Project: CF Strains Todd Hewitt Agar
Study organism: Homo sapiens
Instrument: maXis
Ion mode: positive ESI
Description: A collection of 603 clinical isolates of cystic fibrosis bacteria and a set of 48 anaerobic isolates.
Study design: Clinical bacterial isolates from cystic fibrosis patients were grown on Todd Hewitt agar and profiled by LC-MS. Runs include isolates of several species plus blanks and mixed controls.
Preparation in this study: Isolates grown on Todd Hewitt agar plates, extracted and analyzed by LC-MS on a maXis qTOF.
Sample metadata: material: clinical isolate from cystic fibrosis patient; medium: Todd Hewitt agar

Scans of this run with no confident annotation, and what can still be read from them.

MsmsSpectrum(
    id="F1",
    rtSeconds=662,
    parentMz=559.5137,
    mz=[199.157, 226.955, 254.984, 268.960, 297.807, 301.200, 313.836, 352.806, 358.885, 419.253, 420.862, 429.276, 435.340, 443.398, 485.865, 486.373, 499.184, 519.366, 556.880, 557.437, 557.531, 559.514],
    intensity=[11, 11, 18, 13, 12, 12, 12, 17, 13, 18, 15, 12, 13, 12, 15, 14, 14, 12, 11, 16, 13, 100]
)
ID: Ion formula probably C34H68N2NaO2+. This ion alone may not settle the call.

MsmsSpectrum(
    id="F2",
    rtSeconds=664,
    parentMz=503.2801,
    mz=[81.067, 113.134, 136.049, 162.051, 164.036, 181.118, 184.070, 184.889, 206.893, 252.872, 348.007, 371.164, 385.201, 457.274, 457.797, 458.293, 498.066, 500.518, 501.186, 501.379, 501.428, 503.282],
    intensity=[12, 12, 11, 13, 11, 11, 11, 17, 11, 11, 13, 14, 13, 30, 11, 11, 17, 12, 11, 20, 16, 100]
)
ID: Precursor loses CH2O2 to 457.274.

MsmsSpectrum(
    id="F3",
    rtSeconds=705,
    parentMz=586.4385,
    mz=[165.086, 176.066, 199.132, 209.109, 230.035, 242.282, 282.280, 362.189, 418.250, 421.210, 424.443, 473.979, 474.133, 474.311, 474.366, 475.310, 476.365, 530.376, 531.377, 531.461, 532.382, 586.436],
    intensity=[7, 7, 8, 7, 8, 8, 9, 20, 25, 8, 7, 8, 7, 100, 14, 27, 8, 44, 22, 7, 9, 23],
    annotation=["", "", "", "", "", "C16H36N+", "", "C20H29NO3P+", "C24H37NO3P+", "", "", "", "", "C28H45NO3P+", "", "", "", "C32H53NO3P+ loss of C4H8", "", "", "", "C36H61NO3P+ (precursor)"]
)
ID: C36H61NO3P+; most likely C36H60NO3P as [M+H]+. No structure assigned. This scan alone may not settle the call.

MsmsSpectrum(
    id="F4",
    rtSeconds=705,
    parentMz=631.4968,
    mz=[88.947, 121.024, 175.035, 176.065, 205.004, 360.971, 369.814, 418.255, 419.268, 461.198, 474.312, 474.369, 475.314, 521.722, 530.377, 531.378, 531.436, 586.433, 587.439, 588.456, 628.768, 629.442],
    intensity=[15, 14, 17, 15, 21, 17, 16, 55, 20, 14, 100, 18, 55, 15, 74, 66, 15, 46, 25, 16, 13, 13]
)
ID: Not annotated.

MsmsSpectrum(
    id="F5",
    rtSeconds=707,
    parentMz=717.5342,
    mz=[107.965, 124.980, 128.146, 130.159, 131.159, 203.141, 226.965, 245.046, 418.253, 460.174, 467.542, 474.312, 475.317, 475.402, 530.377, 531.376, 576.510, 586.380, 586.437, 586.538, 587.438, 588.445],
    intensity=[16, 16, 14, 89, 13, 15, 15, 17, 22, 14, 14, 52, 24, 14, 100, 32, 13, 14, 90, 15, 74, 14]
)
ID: Precursor loses C2H8NO4P to 576.510. Fragments with one fitting formula: 130.159 C8H20N+.

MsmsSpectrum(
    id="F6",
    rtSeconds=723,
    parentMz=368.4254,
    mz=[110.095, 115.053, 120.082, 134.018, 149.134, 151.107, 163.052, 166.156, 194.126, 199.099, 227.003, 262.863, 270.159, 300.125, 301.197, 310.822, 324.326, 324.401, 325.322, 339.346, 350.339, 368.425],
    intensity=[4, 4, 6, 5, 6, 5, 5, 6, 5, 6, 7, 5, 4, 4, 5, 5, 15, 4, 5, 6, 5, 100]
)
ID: Ion formula probably C25H54N+. This scan alone may not settle the call.

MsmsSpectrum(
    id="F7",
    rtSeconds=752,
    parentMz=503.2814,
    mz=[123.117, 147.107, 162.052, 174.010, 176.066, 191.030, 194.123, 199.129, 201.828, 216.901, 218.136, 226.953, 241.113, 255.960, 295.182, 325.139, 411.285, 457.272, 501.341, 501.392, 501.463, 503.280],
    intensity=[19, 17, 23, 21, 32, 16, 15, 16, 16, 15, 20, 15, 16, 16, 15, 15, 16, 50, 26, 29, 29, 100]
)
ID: Precursor loses CH2O2 to 457.272. Fragments with one fitting formula: 123.117 C9H15+.
